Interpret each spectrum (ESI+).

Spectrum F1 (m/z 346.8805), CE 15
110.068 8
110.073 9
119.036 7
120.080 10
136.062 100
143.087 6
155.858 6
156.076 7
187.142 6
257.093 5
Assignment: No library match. Formula: undetermined. Low-mass fragments fit 120.080 C8H10N+. The spectrum may be mixed. tR 5.1 min.

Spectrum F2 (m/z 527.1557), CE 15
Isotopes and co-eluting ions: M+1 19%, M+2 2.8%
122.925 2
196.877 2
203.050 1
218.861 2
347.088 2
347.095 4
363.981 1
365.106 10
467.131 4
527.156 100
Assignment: Ion formula C18H32NaO16+; adduct and structure open. tR 0.9 min.

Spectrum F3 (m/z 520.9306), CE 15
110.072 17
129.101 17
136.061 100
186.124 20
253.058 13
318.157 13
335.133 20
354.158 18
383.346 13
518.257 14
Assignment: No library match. Formula: undetermined. The spectrum may be mixed. tR 4.8 min.

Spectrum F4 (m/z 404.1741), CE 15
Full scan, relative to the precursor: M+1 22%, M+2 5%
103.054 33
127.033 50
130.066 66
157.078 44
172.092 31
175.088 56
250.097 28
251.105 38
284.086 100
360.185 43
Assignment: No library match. Formula: undetermined. Low-mass fragments fit 130.066 C9H8N+, 103.054 C8H7+. Often a marker: 130.066 (indole methylene); isomers are possible. tR 1.8 min.

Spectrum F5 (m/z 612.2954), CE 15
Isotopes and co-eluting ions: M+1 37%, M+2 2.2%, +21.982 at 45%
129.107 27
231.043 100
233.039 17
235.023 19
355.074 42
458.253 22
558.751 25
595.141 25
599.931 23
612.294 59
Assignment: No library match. Formula: undetermined. tR 4.5 min.

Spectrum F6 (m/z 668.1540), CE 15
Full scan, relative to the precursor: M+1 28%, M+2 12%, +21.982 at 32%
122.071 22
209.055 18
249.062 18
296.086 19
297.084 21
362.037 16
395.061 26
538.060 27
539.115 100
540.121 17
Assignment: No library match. Formula: undetermined. Mass differences fit C5H7NO3 to 539.115. Low-mass fragments fit 122.071 C6H8N3+. tR 3.5 min.

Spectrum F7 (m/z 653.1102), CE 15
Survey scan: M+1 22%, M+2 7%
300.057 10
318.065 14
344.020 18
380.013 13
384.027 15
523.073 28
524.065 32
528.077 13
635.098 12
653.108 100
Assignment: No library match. Formula: undetermined. tR 1.9 min.

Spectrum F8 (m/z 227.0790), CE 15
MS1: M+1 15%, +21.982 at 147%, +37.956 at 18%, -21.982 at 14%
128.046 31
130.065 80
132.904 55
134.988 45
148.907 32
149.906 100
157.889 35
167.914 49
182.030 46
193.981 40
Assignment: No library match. Formula: undetermined. Low-mass fragments fit 130.065 C9H8N+. Often a marker: 130.065 (indole methylene); isomers are possible. tR 3.5 min.

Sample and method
MS platform: Waters SYNAPT G2-S
